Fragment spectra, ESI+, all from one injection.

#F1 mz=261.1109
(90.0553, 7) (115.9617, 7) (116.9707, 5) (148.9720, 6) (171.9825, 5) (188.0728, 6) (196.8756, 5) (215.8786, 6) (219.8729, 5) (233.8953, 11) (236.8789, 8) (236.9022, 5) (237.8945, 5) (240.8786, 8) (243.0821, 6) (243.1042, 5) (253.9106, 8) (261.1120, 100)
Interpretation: Fragments with one fitting formula: 90.0553 C3H8NO2+. Retention time: 466 s.

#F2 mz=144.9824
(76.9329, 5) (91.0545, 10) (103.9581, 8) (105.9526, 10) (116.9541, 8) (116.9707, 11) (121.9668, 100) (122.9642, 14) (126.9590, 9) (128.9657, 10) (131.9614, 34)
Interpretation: Reads as inorganic or metal-containing ion. Retention time: 467 s.

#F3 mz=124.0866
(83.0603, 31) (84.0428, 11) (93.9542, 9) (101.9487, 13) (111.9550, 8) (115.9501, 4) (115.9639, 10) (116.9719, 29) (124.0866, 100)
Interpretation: Best ion formula, uncertain: C6H10N3+. Retention time: 468 s.

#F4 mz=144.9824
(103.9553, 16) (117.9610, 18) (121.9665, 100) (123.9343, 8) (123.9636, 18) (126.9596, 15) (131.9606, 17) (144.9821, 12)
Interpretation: Reads as inorganic or metal-containing ion. Retention time: 469 s.

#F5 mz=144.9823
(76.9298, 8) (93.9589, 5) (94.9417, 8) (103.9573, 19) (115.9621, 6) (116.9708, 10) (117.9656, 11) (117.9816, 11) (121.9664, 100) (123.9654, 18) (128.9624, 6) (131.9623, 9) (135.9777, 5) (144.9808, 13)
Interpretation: Reads as inorganic or metal-containing ion. Retention time: 470 s.

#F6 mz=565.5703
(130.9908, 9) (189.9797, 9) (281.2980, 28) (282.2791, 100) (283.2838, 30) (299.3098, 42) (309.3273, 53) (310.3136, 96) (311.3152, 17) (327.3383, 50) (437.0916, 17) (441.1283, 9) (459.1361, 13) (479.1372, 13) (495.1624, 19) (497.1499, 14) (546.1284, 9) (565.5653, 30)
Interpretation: Best ion formula, uncertain: C36H73N2O2+. A better scan would help confirm this. Retention time: 473 s.

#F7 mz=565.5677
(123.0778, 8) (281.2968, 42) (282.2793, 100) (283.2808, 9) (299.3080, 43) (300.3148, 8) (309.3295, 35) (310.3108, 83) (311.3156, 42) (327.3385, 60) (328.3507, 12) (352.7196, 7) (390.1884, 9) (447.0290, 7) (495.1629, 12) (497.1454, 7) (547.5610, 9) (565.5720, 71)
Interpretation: Formula candidates: C36H73N2O2+ (33% of fragment height). The first would be C36H72N2O2 as [M+H]+. Retention time: 474 s.

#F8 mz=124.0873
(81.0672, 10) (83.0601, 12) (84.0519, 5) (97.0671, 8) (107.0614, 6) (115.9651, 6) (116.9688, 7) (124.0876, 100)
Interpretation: Precursor loses NH3 to 107.0614. Composition C6H10N3+; not identified further. A better scan would help confirm this. Retention time: 474 s.

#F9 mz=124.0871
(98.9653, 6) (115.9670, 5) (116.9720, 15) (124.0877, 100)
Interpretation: Best ion formula, uncertain: C6H10N3+. Retention time: 475 s.

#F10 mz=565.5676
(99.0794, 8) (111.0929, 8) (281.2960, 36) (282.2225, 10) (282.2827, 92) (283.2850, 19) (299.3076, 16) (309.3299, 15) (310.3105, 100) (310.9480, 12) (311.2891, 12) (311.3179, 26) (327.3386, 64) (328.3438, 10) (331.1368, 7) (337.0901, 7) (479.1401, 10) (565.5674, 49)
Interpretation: Best ion formula, uncertain: C36H73N2O2+. A better scan would help confirm this. Retention time: 475 s.
Candidates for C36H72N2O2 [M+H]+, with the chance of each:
N-[2-(hexadecanoylamino)ethyl]octadecanamide, CCCCCCCCCCCCCCCCCC(=O)NCCNC(=O)CCCCCCCCCCCCCCC 0.17
N-[4-(hexadecanoylamino)butyl]hexadecanamide, CCCCCCCCCCCCCCCC(=O)NCCCCNC(=O)CCCCCCCCCCCCCCC 0.09
something else 0.74

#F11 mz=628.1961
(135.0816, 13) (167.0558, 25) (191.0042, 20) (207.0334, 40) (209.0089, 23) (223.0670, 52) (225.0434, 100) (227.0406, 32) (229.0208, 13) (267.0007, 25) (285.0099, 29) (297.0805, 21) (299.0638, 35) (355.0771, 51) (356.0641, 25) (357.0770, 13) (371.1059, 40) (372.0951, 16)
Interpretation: Reads as siloxane background ion. A better scan would help confirm this. Retention time: 476 s.

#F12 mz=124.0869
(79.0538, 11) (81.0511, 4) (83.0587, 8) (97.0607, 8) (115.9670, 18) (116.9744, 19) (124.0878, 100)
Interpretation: Composition C6H10N3+; not identified further. A better scan would help confirm this. Retention time: 477 s.

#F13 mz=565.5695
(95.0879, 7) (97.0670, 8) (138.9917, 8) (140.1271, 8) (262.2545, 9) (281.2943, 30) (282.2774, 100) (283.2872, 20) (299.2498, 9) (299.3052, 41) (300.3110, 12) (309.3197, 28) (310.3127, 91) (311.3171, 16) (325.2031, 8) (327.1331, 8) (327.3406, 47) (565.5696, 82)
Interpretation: Composition C36H73N2O2+; not identified further. A better scan would help confirm this. Retention time: 477 s.

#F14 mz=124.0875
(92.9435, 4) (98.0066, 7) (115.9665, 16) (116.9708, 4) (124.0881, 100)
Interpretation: Best ion formula, uncertain: C6H10N3+. Retention time: 478 s.

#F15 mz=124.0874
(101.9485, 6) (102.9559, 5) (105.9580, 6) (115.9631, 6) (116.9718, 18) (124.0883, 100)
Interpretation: Best ion formula, uncertain: C6H10N3+. Retention time: 479 s.

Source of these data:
Organism: Homo sapiens
Mass spectrometer: maXis
Preparation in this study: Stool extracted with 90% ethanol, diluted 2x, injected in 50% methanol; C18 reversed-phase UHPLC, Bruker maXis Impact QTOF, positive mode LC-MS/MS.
Material: stool
Clinical group: rotavirus vaccine non-responder
Cesarean delivery: No
Extract: 90% ethanol
Treatment: antibiotic use: <1 week
Study: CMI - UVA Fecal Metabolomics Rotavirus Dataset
Tags: CMI, GNPS, Fecal, Metabolomics
Accession: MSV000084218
